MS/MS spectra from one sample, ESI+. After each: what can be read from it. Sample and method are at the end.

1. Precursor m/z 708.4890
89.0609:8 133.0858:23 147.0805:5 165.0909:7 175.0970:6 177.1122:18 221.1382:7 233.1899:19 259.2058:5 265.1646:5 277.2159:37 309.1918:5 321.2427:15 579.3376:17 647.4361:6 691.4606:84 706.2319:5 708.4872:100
[M+NH4]+ of C36H66O12; best candidate, uncertain: Octoxynol-11, CC(C)(C)CC(C)(C)c1ccc(OCCOCCOCCOCCOCCOCCOCCOCCOCCOCCOCCO)cc1. Class: Benzene and substituted derivatives. Eluted at 1.1 min.
Assigned peaks: 708.4872: C36H70NO12+ precursor; 691.4606: C36H67O12+ (NH3 lost); 647.4361: C34H63O11+ (C2H7NO lost); 579.3376: C28H51O12+; 321.2427: C20H33O3+; 309.1918: C14H29O7+; 277.2159: C18H29O2+; 265.1646: C12H25O6+; 259.2058: C18H27O+; 233.1899: C16H25O+; 221.1382: C10H21O5+; 177.1122: C8H17O4+; 175.0970: C8H15O4+; 165.0909: C10H13O2+; 147.0805: C10H11O+; 133.0858: C6H13O3+
Structure candidates for C36H66O12 [M+NH4]+, most likely first: Octoxynol-11, CC(C)(C)CC(C)(C)c1ccc(OCCOCCOCCOCCOCCOCCOCCOCCOCCOCCOCCO)cc1, p=0.56; CCCCCCCCc1ccc(OCCOCCOCCOCCOCCOCCOCCOCCOCCOCCOCCO)cc1, p=0.08; not listed, p=0.36

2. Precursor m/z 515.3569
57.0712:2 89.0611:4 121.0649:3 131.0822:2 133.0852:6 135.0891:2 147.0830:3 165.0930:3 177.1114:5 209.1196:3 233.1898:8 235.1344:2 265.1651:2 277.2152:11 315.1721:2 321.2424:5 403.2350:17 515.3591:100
[M+H]+ of C28H50O8; best candidate, uncertain: CC(C)(C)CC(C)(C)c1ccc(OCCOCCOCCOCCOCCOCCOCCO)cc1. Class: Benzene and substituted derivatives. Eluted at 1.1 min.
Assigned peaks: 515.3591: C28H51O8+ precursor; 403.2350: C20H35O8+; 321.2424: C20H33O3+; 277.2152: C18H29O2+; 265.1651: C12H25O6+; 235.1344: C14H19O3+; 233.1898: C16H25O+; 121.0649: C8H9O+
Structure candidates for C28H50O8 [M+H]+, most likely first: CC(C)(C)CC(C)(C)c1ccc(OCCOCCOCCOCCOCCOCCOCCO)cc1, p=0.60; not listed, p=0.40

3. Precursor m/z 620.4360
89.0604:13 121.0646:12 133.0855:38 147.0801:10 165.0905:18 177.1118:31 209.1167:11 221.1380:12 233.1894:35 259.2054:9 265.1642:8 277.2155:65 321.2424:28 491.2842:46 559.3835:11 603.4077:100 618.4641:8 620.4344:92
Tentatively Igepal CA, CC(C)(C)CC(C)(C)c1ccc(OCCOCCOCCOCCOCCOCCOCCOCCOCCO)cc1 or a related isomer (C32H58O10, [M+NH4]+). Class: Benzene and substituted derivatives. Eluted at 1.1 min.
Assigned peaks: 620.4344: C32H62NO10+ precursor; 603.4077: C32H59O10+ (NH3 lost); 559.3835: C30H55O9+ (C2H7NO lost); 491.2842: C24H43O10+; 321.2424: C20H33O3+; 277.2155: C18H29O2+; 265.1642: C12H25O6+; 259.2054: C18H27O+; 233.1894: C16H25O+; 221.1380: C10H21O5+; 209.1167: C12H17O3+; 177.1118: C8H17O4+; 165.0905: C10H13O2+; 147.0801: C10H11O+; 133.0855: C6H13O3+; 121.0646: C8H9O+; 89.0604: C4H9O2+
Structure candidates for C32H58O10 [M+NH4]+, most likely first: Igepal CA, CC(C)(C)CC(C)(C)c1ccc(OCCOCCOCCOCCOCCOCCOCCOCCOCCO)cc1, p=0.41; CCCCCCCCc1ccc(OCCOCCOCCOCCOCCOCCOCCOCCOCCO)cc1, p=0.08; not listed, p=0.51

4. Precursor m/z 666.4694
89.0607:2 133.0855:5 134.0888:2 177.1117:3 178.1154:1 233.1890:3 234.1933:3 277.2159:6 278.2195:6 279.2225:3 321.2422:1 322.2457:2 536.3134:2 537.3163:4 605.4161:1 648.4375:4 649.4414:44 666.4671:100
Best ion formula, uncertain: C34H66NO11+. What was isolated is the M+2 isotope of that ion. Eluted at 1.1 min.

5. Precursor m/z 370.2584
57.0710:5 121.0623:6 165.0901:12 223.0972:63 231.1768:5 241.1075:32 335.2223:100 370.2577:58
Best ion formula, uncertain: C20H36NO5+. Eluted at 1.1 min.
Assigned peaks: 370.2577: C20H36NO5+ precursor; 335.2223: C20H31O4+ (H2O + NH3 lost); 241.1075: C12H17O5+

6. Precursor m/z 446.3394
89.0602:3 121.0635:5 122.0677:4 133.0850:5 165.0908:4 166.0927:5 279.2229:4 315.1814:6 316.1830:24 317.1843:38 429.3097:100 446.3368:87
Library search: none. Candidate ion formulas, none certain: C26H44N3O3+ (61% of fragment height). Eluted at 1.1 min.

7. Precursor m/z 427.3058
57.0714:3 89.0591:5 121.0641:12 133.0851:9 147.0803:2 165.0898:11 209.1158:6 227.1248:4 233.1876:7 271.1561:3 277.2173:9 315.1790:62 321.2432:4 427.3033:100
Likely CC(C)(C)CC(C)(C)c1ccc(OCCOCCOCCOCCOCCO)cc1 (C24H42O6, [M+H]+). Class: Benzene and substituted derivatives. Eluted at 1.2 min.
Assigned peaks: 427.3033: C24H43O6+ precursor; 321.2432: C20H33O3+ from *CCOCCOCCOc1ccc(C(C)(C)CC(C)(C)C)cc1; 315.1790: C16H27O6+ from *c1ccc(OCCOCCOCCOCCOCCO)cc1; 277.2173: C18H29O2+ from *CCOCCOc1ccc(C(C)(C)CC(C)(C)C)cc1; 121.0641: C8H9O+
Structure candidates for C24H42O6 [M+H]+, most likely first: CC(C)(C)CC(C)(C)c1ccc(OCCOCCOCCOCCOCCO)cc1, p=0.71; not listed, p=0.29

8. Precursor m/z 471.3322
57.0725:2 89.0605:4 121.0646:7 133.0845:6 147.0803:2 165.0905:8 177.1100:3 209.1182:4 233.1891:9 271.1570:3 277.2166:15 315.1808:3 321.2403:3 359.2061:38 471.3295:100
[M+H]+ of C26H46O7; best candidate, uncertain: CC(C)(C)CC(C)(C)c1ccc(OCCOCCOCCOCCOCCOCCO)cc1. Class: Benzene and substituted derivatives. Eluted at 1.2 min.
Assigned peaks: 471.3295: C26H47O7+ precursor; 359.2061: C18H31O7+; 315.1808: C16H27O6+; 277.2166: C18H29O2+; 233.1891: C16H25O+; 209.1182: C12H17O3+; 165.0905: C10H13O2+; 147.0803: C10H11O+; 121.0646: C8H9O+
Structure candidates for C26H46O7 [M+H]+, most likely first: CC(C)(C)CC(C)(C)c1ccc(OCCOCCOCCOCCOCCOCCO)cc1, p=0.69; not listed, p=0.31

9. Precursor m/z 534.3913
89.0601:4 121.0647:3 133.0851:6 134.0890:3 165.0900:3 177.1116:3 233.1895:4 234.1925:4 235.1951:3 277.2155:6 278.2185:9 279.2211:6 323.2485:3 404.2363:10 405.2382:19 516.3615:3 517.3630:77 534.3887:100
Best ion formula, uncertain: C28H54NO8+. What was isolated is the M+2 isotope of that ion. Eluted at 1.2 min.

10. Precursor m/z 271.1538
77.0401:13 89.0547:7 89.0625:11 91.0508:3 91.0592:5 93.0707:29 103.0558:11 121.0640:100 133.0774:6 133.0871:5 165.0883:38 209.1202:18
[M+H]+ of C14H22O5; best candidate, uncertain: 2-[2-[2-(2-phenoxyethoxy)ethoxy]ethoxy]ethanol, OCCOCCOCCOCCOc1ccccc1. This scan alone may not settle the call. Eluted at 1.2 min.
Assigned peaks: 121.0640: C8H9O+; 93.0707: C7H9+
Structure candidates for C14H22O5 [M+H]+, most likely first: 2-[2-[2-(2-phenoxyethoxy)ethoxy]ethoxy]ethanol, OCCOCCOCCOCCOc1ccccc1, p=0.60; not listed, p=0.40

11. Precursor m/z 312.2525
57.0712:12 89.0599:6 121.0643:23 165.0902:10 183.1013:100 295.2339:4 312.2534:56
Likely NP-40, CC(C)(C)CC(C)(C)c1ccc(OCCOCCO)cc1 (C18H30O3, [M+NH4]+). Eluted at 1.2 min.
Assigned peaks: 312.2534: C18H34NO3+ precursor; 183.1013: C10H15O3+ from *c1ccc(OCCOCCO)cc1; 165.0902: C10H13O2+; 121.0643: C8H9O+
Structure candidates for C18H30O3 [M+NH4]+, most likely first: NP-40, CC(C)(C)CC(C)(C)c1ccc(OCCOCCO)cc1, p=0.75; not listed, p=0.25

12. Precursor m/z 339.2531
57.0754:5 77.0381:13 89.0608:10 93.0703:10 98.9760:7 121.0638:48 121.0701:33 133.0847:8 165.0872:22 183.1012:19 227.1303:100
Ion formula C20H35O4+; adduct and structure open. This scan alone may not settle the call. Much of the strong signal is not assigned to this ion. Eluted at 1.2 min.

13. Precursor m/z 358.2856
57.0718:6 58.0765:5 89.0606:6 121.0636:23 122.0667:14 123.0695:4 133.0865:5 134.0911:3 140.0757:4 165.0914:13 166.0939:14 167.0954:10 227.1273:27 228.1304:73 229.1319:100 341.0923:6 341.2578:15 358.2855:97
Best ion formula, uncertain: C20H38NO4+. What was isolated is the M+2 isotope of that ion. Eluted at 1.2 min.

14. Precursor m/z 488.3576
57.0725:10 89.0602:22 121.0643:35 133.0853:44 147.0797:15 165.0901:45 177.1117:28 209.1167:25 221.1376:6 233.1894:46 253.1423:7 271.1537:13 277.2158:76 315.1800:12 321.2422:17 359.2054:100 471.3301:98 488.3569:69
Tentatively CC(C)(C)CC(C)(C)c1ccc(OCCOCCOCCOCCOCCOCCO)cc1 or a related isomer (C26H46O7, [M+NH4]+). Class: Benzene and substituted derivatives. Eluted at 1.2 min.
Assigned peaks: 488.3569: C26H50NO7+ precursor; 471.3301: C26H47O7+ (NH3 lost); 359.2054: C18H31O7+; 315.1800: C16H27O6+; 271.1537: C14H23O5+; 253.1423: C14H21O4+; 233.1894: C16H25O+; 209.1167: C12H17O3+; 165.0901: C10H13O2+; 147.0797: C10H11O+; 121.0643: C8H9O+
Structure candidates for C26H46O7 [M+NH4]+, most likely first: CC(C)(C)CC(C)(C)c1ccc(OCCOCCOCCOCCOCCOCCO)cc1, p=0.45; not listed, p=0.55

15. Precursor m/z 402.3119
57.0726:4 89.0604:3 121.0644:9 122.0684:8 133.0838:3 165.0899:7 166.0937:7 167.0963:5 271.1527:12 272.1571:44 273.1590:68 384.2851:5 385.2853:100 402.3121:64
Best ion formula, uncertain: C22H42NO5+. What was isolated is the M+2 isotope of that ion. Eluted at 1.2 min.

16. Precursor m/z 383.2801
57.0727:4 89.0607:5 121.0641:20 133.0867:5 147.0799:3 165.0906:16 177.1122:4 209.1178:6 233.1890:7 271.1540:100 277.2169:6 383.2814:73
Likely Triton X-45(n=4), CC(C)(C)CC(C)(C)c1ccc(OCCOCCOCCOCCO)cc1 (C22H38O5, [M+H]+). Class: Benzene and substituted derivatives. Eluted at 1.3 min.
Assigned peaks: 383.2814: C22H39O5+ precursor; 277.2169: C18H29O2+ from *CCOCCOc1ccc(C(C)(C)CC(C)(C)C)cc1; 271.1540: C14H23O5+ from *c1ccc(OCCOCCOCCOCCO)cc1; 233.1890: C16H25O+ from *CCOc1ccc(C(C)(C)CC(C)(C)C)cc1; 209.1178: C12H17O3+; 165.0906: C10H13O2+; 121.0641: C8H9O+
Structure candidates for C22H38O5 [M+H]+, most likely first: Triton X-45(n=4), CC(C)(C)CC(C)(C)c1ccc(OCCOCCOCCOCCO)cc1, p=0.73; not listed, p=0.27

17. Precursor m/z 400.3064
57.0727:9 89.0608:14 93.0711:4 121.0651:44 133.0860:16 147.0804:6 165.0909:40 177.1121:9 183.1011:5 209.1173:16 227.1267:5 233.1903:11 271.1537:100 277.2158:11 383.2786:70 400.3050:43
Likely Triton X-45(n=4), CC(C)(C)CC(C)(C)c1ccc(OCCOCCOCCOCCO)cc1 (C22H38O5, [M+NH4]+). Class: Benzene and substituted derivatives. Eluted at 1.3 min.
Assigned peaks: 400.3050: C22H42NO5+ precursor; 383.2786: C22H39O5+ (NH3 lost); 271.1537: C14H23O5+ from *c1ccc(OCCOCCOCCOCCO)cc1; 227.1267: C12H19O4+; 209.1173: C12H17O3+; 183.1011: C10H15O3+; 165.0909: C10H13O2+; 147.0804: C10H11O+; 121.0651: C8H9O+
Structure candidates for C22H38O5 [M+NH4]+, most likely first: Triton X-45(n=4), CC(C)(C)CC(C)(C)c1ccc(OCCOCCOCCOCCO)cc1, p=0.79; not listed, p=0.21

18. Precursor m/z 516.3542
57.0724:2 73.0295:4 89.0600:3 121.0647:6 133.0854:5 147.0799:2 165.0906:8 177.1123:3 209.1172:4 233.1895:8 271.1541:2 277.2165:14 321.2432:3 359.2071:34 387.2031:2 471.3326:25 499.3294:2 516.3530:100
Best ion formula, uncertain: C27H50NO8+. Eluted at 1.3 min.
Assigned peaks: 516.3530: C27H50NO8+ precursor; 499.3294: C27H47O8+ (NH3 lost); 471.3326: C26H47O7+ (CH3NO lost); 387.2031: C19H31O8+; 359.2071: C18H31O7+; 321.2432: C20H33O3+; 277.2165: C18H29O2+; 271.1541: C14H23O5+; 233.1895: C16H25O+; 209.1172: C12H17O3+; 165.0906: C10H13O2+; 147.0799: C10H11O+; 121.0647: C8H9O+
Structure candidates for C27H46O8 [M+NH4]+, most likely first: CC(C)(C)CC(C)(C)c1ccc(OCCOCCOCCOCCOCCOCCOC=O)cc1 (in silico), p=0.17; not listed, p=0.83

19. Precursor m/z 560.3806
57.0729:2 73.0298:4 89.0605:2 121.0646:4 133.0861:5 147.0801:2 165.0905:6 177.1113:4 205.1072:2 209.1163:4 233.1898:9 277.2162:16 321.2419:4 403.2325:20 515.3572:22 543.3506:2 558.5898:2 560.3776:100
Likely formula C29H50O9 ([M+NH4]+, ion C29H54NO9+). Eluted at 1.3 min.
Assigned peaks: 560.3776: C29H54NO9+ precursor; 543.3506: C29H51O9+ (NH3 lost); 515.3572: C28H51O8+ (CH3NO lost); 403.2325: C20H35O8+; 321.2419: C20H33O3+; 277.2162: C18H29O2+; 233.1898: C16H25O+; 209.1163: C12H17O3+; 205.1072: C9H17O5+; 177.1113: C8H17O4+; 165.0905: C10H13O2+; 147.0801: C10H11O+; 133.0861: C6H13O3+; 121.0646: C8H9O+; 89.0605: C4H9O2+
Structure candidates for C29H50O9 [M+NH4]+, most likely first: CC(C)(C)CC(C)(C)c1ccc(OCCOCCOCCOCCOCCOCCOCCOC=O)cc1 (in silico), p=0.12; not listed, p=0.88

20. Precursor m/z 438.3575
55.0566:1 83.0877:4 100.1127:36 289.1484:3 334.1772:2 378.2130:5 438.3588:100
Best ion formula, uncertain: C26H48NO4+. Eluted at 1.3 min.
Assigned peaks: 438.3588: C26H48NO4+ precursor; 100.1127: C6H14N+

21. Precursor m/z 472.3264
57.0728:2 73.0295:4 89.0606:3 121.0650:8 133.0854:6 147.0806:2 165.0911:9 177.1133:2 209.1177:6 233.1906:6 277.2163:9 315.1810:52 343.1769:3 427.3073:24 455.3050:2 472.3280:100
Likely formula C25H42O7 ([M+NH4]+, ion C25H46NO7+). Class: Benzene and substituted derivatives. Eluted at 1.4 min.
Assigned peaks: 472.3280: C25H46NO7+ precursor; 427.3073: C24H43O6+ (CH3NO lost); 343.1769: C17H27O7+; 315.1810: C16H27O6+; 277.2163: C18H29O2+; 233.1906: C16H25O+; 209.1177: C12H17O3+; 165.0911: C10H13O2+; 121.0650: C8H9O+
Structure candidates for C25H42O7 [M+NH4]+, most likely first: CC(C)(C)CC(C)(C)c1ccc(OCCOCCOCCOCCOCCOC=O)cc1 (in silico), p=0.19; CCCCCCCCOCCOCCOCCOCCOCCOc1ccc(C=O)cc1, p=0.03; not listed, p=0.78

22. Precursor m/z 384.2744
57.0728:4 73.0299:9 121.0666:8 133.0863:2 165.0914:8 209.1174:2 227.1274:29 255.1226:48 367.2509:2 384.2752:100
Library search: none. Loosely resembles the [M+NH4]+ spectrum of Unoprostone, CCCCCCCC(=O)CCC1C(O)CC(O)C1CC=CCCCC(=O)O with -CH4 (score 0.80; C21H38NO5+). Candidate ion formulas, none certain: C21H38NO5+ (61% of fragment height). Assuming C21H38NO5+: fragment formulas: 255.1226 C13H19O5+, 227.1274 C12H19O4+, 165.0914 C10H13O2+. Eluted at 1.4 min.

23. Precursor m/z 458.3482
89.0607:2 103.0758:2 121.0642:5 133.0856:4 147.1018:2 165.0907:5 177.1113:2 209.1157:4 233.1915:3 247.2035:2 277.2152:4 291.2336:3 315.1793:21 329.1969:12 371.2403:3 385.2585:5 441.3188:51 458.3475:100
[M+NH4]+ of C25H44O6; best candidate, uncertain: COCCOCCOCCOCCOCCOc1ccc(C(C)(C)CC(C)(C)C)cc1. Class: Benzene and substituted derivatives. Eluted at 1.4 min.
Assigned peaks: 458.3475: C25H48NO6+ precursor; 441.3188: C25H45O6+ (NH3 lost); 385.2585: C21H37O6+ (C4H11N lost); 329.1969: C17H29O6+; 315.1793: C16H27O6+; 233.1915: C16H25O+; 165.0907: C10H13O2+; 121.0642: C8H9O+; 103.0758: C5H11O2+
Structure candidates for C25H44O6 [M+NH4]+, most likely first: COCCOCCOCCOCCOCCOc1ccc(C(C)(C)CC(C)(C)C)cc1, p=0.56; CCCCCCC(C)(C)c1ccc(OCCOCCOCCOCCOCCO)cc1, p=0.04; CCC(C)(C)CC(C)(C)c1ccc(OCCOCCOCCOCCOCCO)cc1 (in silico), p=0.03; not listed, p=0.37

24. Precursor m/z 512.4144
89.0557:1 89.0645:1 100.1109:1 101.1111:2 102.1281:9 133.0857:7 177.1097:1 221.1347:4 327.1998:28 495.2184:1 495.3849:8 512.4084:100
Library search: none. Candidate ion formulas, none certain: C30H58NO3S+ (70% of fragment height). Low-mass fragments fit 102.1281 C6H16N+. Eluted at 1.5 min.

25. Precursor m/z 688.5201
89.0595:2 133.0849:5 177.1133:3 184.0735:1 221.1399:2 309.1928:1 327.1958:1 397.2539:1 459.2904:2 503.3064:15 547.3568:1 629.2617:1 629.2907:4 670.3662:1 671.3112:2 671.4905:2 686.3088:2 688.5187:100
Likely formula C34H70O12 ([M+NH4]+, ion C34H74NO12+). Class: Organooxygen compounds. This scan alone may not settle the call. Eluted at 1.5 min.
Assigned peaks: 688.5187: C34H74NO12+ precursor; 671.4905: C34H71O12+ (NH3 lost); 503.3064: C22H47O12+; 327.1958: C21H27O3+; 309.1928: C14H29O7+; 221.1399: C10H21O5+; 177.1133: C8H17O4+; 89.0595: C4H9O2+
Structure candidates for C34H70O12 [M+NH4]+, most likely first: CCCCCCCCCCCCOCCOCCOCCOCCOCCOCCOCCOCCOCCOCCOCCO, p=0.12; CCCCCCCCCCC(C)OCCOCCOCCOCCOCCOCCOCCOCCOCCOCCOCCO (in silico), p=0.04; not listed, p=0.84

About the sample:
Method: positive mode
Run type: pooled QC
Study: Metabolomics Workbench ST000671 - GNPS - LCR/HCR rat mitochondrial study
